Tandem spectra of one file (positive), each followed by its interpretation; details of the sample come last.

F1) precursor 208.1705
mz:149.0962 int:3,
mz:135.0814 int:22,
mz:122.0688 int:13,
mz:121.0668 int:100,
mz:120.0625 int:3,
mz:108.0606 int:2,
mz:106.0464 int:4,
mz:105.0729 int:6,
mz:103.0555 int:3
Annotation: Ion formula C13H22NO+; adduct and structure open. A better scan would help confirm this. Some main peaks are unassigned, so the spectrum may be mixed. RT 3.5 min.

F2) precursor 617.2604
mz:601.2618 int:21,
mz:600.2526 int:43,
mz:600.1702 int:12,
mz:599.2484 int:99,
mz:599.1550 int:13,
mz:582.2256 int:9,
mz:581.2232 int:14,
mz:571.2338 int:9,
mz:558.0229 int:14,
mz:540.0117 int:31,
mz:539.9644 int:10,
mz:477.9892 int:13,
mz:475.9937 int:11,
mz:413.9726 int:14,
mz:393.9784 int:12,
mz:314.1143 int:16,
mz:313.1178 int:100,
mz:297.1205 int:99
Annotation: Formula candidates: C32H40F2N2O6P+ 0.96. The first would be C32H39F2N2O6P as [M+H]+. Under C32H40F2N2O6P+: fragments: 599.2484 C32H38F2N2O5P+, 582.2256 C32H35F2NO5P+. RT 4.0 min.

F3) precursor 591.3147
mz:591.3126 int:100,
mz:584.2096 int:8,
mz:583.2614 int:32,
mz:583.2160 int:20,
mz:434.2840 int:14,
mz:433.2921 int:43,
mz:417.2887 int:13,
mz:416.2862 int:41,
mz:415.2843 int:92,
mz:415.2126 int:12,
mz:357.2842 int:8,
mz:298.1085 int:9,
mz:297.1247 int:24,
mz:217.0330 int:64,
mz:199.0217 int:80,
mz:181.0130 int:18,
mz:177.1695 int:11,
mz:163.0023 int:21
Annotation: Tentative composition C30H48NaO10+. RT 4.9 min.
Candidates for C30H48O10 [M+Na]+, with the chance of each: chenodeoxycholoyl-24-O-(beta-glucuronate), CC(CCC(=O)OC1OC(C(=O)O)C(O)C(O)C1O)C1CCC2C3C(O)CC4CC(O)CCC4(C)C3CCC12C: 0.05; hyodeoxycholate 6-O-(beta-glucuronate), CC(CCC(=O)O)C1CCC2C3CC(OC4OC(C(=O)O)C(O)C(O)C4O)C4CC(O)CCC4(C)C3CCC12C: 0.05; other: 0.90
Peak assignments: 591.3126 C30H48NaO10+ (precursor); 434.2840 C29H38O3+•; 433.2921 C24H42NaO5+; 415.2843 C24H40NaO4+; 415.2126 C22H32NaO6+; 217.0330 C6H10NaO7+; 199.0217 C6H8NaO6+; 181.0130 C8H5O5+

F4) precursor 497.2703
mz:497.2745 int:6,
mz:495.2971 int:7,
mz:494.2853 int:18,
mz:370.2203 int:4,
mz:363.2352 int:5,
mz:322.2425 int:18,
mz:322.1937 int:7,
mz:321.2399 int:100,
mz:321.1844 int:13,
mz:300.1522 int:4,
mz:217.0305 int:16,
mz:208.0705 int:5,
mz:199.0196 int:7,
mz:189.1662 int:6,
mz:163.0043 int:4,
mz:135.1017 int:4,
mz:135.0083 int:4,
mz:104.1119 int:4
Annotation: Tentative composition C24H42NaO9+. RT 5.2 min.
Peak assignments: 497.2745 C24H42NaO9+ (precursor); 321.2399 C18H34NaO3+

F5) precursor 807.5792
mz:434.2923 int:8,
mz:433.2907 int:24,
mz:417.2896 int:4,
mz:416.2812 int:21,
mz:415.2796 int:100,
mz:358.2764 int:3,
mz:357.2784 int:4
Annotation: Ion formula C48H80NaO8+; adduct and structure open. RT 5.6 min.

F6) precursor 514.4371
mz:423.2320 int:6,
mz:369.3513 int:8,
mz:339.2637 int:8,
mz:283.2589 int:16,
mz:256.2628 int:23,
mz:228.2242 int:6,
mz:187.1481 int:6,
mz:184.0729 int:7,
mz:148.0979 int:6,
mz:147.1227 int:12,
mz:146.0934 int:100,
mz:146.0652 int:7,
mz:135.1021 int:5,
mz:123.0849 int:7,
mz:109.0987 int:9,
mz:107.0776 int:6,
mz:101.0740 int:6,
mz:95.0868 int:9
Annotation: Low-mass fragments fit 148.0979 C6H14NO3+, 135.1021 C6H15O3+, 95.0868 C7H11+. Formula candidates: C30H61NO3P+ 0.11. RT 7.4 min.

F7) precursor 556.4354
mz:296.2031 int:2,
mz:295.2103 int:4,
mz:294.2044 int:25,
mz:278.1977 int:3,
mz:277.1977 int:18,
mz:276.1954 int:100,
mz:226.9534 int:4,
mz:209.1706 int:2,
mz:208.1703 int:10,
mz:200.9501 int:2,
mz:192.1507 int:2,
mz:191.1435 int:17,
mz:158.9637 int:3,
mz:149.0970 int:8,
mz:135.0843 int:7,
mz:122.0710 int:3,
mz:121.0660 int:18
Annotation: Low-mass fragments fit 149.0970 C10H13O+, 121.0660 C8H9O+. RT 8.4 min.

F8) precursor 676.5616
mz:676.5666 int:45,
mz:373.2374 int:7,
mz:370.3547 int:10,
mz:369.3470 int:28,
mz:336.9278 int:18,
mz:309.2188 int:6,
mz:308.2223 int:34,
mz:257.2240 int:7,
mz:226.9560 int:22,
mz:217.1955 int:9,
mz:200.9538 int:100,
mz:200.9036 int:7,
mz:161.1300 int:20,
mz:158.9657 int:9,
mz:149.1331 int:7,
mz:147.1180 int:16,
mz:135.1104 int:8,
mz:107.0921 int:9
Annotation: Low-mass fragments fit 149.1331 C11H17+, 147.1180 C11H15+. RT 8.8 min.

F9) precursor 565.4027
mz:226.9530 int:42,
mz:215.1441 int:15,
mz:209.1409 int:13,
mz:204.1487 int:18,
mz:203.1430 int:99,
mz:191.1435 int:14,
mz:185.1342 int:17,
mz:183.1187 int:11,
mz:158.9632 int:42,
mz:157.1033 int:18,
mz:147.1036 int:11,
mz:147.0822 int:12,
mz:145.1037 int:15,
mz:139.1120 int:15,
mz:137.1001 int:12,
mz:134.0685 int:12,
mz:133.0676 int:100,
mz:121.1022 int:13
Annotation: Ion formula C40H53O2+; adduct and structure open. Some main peaks are unassigned, so the spectrum may be mixed. RT 8.9 min.

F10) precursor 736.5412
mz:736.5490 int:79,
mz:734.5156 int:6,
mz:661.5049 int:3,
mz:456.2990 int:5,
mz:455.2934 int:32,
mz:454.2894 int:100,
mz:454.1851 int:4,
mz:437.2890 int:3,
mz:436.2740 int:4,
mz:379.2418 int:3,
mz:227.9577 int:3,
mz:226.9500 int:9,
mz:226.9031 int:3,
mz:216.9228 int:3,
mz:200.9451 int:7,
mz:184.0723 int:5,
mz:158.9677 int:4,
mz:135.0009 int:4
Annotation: Tentative composition C44H75NNaO6+. A better scan would help confirm this. RT 9.0 min.

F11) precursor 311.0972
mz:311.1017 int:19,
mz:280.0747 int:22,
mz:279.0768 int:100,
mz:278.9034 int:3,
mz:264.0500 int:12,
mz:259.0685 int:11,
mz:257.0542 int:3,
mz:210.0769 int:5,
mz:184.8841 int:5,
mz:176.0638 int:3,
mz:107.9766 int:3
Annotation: [M+H]+ of C15H13F3N2O2; best candidate, uncertain: COC(=O)c1cccnc1Nc1cccc(C(F)(F)F)c1C. RT 9.3 min.
Candidates for C15H13F3N2O2 [M+H]+, with the chance of each: COC(=O)c1cccnc1Nc1cccc(C(F)(F)F)c1C: 0.69; other: 0.31
Peak assignments: 311.1017 C15H14F3N2O2+ (precursor); 279.0768 C14H10F3N2O+ loss of CH4O; 264.0500 C13H7F3N2O+•

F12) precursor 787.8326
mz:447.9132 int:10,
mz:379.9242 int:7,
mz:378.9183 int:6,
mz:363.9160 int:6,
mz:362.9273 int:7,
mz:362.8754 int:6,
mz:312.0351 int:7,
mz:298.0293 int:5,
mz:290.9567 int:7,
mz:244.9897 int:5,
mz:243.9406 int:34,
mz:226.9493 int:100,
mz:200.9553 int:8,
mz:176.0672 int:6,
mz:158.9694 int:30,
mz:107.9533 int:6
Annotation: Reads as salt cluster ion (C10H10NO23Na12+). RT 11.3 min.

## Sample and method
Source given for the study: animalia
Acquired on: maXis
Preparation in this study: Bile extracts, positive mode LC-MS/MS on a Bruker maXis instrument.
Method: positive mode LC-MS/MS, maXis
Material: bile
Study: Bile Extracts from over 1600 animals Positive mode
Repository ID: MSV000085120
